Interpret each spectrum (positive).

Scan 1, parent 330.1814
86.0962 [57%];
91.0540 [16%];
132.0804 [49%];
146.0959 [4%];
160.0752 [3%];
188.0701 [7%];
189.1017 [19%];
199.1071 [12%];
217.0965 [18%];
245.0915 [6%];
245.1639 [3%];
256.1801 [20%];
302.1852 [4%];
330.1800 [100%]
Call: Ion C18H24N3O3+, likely [M+H]+ of C18H23N3O3; structure open. (p = 0.83). Retention 4.6 min.

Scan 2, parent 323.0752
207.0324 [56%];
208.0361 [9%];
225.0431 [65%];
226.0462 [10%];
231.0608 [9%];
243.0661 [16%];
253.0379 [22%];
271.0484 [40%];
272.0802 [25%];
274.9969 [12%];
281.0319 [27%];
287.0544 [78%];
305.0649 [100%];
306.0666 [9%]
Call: Tentative composition C15H15O8+. This ion alone may not settle the call. Retention 2.2 min.

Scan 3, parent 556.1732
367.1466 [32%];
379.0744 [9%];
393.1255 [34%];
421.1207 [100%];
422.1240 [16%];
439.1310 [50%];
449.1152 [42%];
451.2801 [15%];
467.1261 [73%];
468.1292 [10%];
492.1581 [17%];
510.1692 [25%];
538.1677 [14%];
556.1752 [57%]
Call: Candidate ion formulas, none certain: C27H30N3O8S+ (83% of fragment height). Losses from the precursor: CH2O2 to 510.1692, CH2O2 + H2O to 492.1581. Retention 5.0 min.

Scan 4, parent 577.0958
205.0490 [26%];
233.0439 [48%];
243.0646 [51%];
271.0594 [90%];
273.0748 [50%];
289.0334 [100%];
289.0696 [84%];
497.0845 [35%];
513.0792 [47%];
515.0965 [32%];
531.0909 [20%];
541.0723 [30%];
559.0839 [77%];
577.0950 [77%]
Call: Ion C29H21O13+, likely [M+H]+ of C29H20O13; structure open. (p = 0.82). Retention 5.3 min.

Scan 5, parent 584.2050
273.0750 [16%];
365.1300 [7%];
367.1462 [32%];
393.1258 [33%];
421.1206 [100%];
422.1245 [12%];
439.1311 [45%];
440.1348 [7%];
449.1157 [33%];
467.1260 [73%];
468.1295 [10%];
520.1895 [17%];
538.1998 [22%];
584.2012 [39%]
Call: Candidate ion formulas, none certain: C29H34N3O8S+ (91% of fragment height). Top candidate: [M+H]+ of C29H33N3O8S. Losses from the precursor: CH2O2 to 538.1998, CH2O2 + H2O to 520.1895. Retention 5.5 min.

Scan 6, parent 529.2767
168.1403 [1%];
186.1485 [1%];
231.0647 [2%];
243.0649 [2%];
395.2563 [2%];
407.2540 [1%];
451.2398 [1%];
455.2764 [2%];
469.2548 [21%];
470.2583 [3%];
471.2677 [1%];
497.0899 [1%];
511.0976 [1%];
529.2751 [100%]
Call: Ion C28H42NaO8+, likely [M+Na]+ of C28H42O8; structure open. (p = 0.88). Retention 6.2 min.

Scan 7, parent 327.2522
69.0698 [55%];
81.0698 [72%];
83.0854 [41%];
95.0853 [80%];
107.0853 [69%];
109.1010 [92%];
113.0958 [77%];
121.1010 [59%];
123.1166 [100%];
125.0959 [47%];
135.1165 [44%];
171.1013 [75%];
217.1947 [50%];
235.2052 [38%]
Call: Ion C19H35O4+, likely [M+H]+ of C19H34O4; structure open. (p = 0.84). Retention 5.5 min.

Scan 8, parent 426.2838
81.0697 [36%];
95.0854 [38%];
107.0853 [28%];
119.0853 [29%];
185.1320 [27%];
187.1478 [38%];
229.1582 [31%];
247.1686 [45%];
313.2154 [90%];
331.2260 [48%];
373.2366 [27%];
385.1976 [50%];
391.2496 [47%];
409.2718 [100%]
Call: Tentative composition C23H40NO6+. (p = 0.88). Retention 5.4 min.

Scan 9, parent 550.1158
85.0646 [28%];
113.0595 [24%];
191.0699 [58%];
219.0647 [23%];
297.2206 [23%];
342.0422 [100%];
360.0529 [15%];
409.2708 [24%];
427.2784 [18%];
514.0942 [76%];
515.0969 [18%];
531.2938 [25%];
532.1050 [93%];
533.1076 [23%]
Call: Candidate ion formulas, none certain: C23H29NNaO9S2+ (74% of fragment height). Losses from the precursor: H2O to 532.1050, 2 H2O to 514.0942. Small ions: 113.0595 C6H9O2+, 85.0646 C5H9O+. Retention 4.8 min.

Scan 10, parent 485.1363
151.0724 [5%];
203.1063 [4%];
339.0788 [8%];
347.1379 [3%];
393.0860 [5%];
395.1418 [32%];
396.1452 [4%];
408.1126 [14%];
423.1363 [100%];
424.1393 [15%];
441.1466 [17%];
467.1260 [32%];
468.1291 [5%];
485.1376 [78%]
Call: Losses from the precursor: H2O to 467.1260, CO2 to 441.1466. Retention 5.4 min.

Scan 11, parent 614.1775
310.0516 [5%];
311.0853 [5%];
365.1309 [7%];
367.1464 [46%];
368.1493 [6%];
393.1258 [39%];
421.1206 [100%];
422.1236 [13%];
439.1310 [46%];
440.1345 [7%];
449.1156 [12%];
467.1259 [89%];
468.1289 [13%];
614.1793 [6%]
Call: Candidate ion formulas, none certain: C30H33NO11P+ (96% of fragment height). Retention 4.7 min.

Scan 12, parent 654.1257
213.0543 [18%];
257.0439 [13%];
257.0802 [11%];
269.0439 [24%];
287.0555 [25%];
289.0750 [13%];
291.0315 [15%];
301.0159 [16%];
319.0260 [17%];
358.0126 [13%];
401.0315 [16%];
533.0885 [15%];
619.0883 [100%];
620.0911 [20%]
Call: Tentative composition C31H28NO13S+. This ion alone may not settle the call. (p = 0.70). Retention 4.7 min.

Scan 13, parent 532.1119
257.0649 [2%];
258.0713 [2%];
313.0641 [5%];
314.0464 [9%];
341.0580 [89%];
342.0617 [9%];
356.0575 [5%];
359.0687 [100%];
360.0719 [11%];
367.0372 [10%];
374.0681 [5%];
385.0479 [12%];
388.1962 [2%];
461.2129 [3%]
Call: Unassigned. Retention 4.3 min.

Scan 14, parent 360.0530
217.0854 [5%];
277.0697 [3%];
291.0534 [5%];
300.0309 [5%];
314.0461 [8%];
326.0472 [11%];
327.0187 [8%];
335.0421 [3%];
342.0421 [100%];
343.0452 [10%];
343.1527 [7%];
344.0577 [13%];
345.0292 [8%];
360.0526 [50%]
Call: Candidate ion formulas, none certain: C17H14NO6S+ (66% of fragment height). Losses from the precursor: H2O to 342.0421. Retention 3.6 min.

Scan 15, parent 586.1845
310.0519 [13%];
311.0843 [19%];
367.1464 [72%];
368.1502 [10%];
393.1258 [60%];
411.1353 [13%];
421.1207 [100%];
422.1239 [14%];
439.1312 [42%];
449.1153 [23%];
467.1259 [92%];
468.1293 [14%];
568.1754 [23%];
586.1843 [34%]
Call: Candidate ion formulas, none certain: C28H32N3O9S+ (95% of fragment height). Losses from the precursor: H2O to 568.1754. Retention 5.0 min.

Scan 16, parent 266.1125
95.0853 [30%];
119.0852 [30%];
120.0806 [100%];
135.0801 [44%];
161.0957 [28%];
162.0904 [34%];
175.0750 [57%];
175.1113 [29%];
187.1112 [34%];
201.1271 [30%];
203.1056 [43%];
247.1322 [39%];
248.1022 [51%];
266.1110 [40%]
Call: Candidate ion formulas, none certain: C12H16N3O4+ (61% of fragment height). Top candidate: [M+H]+ of C12H15N3O4. Losses from the precursor: H2O to 248.1022. Small ions: 135.0801 C9H11O+, 120.0806 C8H10N+, 95.0853 C7H11+. Retention 2.5 min.

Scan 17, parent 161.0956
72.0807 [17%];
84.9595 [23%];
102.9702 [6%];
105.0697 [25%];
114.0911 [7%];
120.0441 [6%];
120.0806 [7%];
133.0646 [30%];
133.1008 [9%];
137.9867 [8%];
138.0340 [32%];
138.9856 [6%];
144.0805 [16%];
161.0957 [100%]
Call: Losses from the precursor: CO to 133.1008, C2H4 to 133.0646. Small ions: 133.1008 C10H13+, 120.0806 C8H10N+, 105.0697 C8H9+. Retention 1.1 min.

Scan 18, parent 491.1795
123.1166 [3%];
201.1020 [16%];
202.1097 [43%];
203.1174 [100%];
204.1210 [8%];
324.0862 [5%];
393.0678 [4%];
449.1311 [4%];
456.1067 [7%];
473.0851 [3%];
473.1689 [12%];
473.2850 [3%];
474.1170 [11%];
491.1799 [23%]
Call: Candidate ion formulas, none certain: C27H27N2O7+ (70% of fragment height). Top candidate: [M+H]+ of C27H26N2O7. Losses from the precursor: H2O to 473.1689. Retention 5.4 min.

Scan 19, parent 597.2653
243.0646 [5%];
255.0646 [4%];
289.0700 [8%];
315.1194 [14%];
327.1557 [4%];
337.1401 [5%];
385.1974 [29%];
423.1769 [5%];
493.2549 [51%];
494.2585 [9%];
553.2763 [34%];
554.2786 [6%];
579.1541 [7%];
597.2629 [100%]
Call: Tentative composition C31H42NaO10+. (p = 0.84). Retention 4.8 min.

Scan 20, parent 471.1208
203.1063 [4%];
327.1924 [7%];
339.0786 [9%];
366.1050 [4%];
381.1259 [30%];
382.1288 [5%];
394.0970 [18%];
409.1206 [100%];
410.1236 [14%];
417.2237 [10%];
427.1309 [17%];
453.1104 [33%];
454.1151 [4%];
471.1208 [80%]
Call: Candidate ion formulas, none certain: C23H23N2O7S+ (79% of fragment height). Top candidate: [M+H]+ of C23H22N2O7S. Losses from the precursor: H2O to 453.1104, CO2 to 427.1309. Retention 5.1 min.

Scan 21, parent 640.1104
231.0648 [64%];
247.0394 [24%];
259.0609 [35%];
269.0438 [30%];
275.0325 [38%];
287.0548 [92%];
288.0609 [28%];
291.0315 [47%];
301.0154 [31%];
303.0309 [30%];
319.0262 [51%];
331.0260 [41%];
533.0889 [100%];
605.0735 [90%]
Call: Losses from the precursor: H2O + NH3 to 605.0735. Retention 4.2 min.

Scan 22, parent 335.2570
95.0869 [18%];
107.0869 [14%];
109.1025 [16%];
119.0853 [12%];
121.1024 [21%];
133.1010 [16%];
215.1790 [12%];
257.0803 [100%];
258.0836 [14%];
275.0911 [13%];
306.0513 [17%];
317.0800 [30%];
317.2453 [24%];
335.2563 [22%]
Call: The ion is C21H35O3+. Retention 5.0 min.

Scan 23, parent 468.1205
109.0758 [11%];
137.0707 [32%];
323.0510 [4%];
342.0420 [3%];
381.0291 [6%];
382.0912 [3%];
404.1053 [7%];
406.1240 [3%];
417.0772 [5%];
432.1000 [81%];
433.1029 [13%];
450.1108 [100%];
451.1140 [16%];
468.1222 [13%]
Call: Losses from the precursor: H2O to 450.1108, 2 H2O to 432.1000. Small ions: 137.0707 C7H9N2O+, 109.0758 C6H9N2+. Retention 4.6 min.

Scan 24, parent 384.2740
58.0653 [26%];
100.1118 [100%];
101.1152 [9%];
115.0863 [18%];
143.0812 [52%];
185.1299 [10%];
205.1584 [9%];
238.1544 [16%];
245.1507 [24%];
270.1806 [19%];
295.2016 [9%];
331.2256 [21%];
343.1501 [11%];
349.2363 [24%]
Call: Tentative composition C21H38NO5+. (p = 0.84). Retention 4.5 min.
Ranked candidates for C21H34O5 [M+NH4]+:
CC12CCC(O)CC1CCC1C2C(O)CC2(C)C1CCC2(O)C(=O)CO, p=0.25
Cortolone, CC12CCC(O)CC1CCC1C2C(=O)CC2(C)C1CCC2(O)C(O)CO, p=0.04
something else, p=0.71

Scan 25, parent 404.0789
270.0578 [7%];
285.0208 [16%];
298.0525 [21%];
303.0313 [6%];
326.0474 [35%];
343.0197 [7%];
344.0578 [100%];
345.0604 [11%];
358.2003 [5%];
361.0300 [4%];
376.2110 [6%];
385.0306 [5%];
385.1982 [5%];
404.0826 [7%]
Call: Candidate ion formulas, none certain: C19H18NO7S+ (56% of fragment height). Losses from the precursor: C2H4O2 to 344.0578. Retention 5.0 min.

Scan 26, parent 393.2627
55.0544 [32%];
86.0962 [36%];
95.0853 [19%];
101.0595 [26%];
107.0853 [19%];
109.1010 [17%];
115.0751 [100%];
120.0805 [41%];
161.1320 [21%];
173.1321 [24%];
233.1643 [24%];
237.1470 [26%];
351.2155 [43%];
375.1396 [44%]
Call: Losses from the precursor: C3H6 to 351.2155. Small ions: 120.0805 C8H10N+, 115.0751 C6H11O2+, 86.0962 C5H12N+. Retention 3.8 min.

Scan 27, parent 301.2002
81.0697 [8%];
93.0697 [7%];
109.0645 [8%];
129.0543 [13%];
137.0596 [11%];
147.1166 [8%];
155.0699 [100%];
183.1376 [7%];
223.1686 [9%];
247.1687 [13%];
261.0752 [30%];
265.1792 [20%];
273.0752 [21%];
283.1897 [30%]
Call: Tentative composition C16H29O5+. (p = 0.89). Retention 5.0 min.
Ranked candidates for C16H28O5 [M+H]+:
CCCCCCC(O)C1CC=CC(O)C(O)CCC(=O)O1, p=0.11
Berkeleylactone F, CC1OC(=O)C=CC(O)C(O)CCCCCCCCC1O, p=0.09
something else, p=0.80

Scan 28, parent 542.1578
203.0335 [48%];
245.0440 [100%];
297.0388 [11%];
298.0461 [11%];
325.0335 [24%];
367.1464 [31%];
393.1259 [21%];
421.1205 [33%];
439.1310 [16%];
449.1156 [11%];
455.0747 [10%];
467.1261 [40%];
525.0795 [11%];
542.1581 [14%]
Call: Candidate ion formulas, none certain: C26H28N3O8S+ (89% of fragment height); C20H29N3NaO13+ (89% of fragment height). Top candidate: [M+H]+ of C26H27N3O8S. Losses from the precursor: C2H5NO2 to 467.1261. Retention 5.0 min.

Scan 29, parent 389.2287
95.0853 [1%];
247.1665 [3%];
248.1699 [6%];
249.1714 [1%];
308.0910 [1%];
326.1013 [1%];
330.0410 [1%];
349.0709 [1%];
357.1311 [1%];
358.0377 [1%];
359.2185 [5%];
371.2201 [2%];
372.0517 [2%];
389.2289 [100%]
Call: Ion C21H34NaO5+, likely [M+Na]+ of C21H34O5; structure open. Retention 4.5 min.

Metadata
Source: Alternaria
Instrument: Q Exactive
Preparation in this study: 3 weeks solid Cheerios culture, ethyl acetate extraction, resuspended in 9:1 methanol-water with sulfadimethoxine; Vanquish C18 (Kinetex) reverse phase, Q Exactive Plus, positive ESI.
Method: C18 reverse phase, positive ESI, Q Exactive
Material: fungal culture extract
Time: 3 weeks
Extract: ethyl acetate
Project: Chemical and Genetic Fungal Diversity
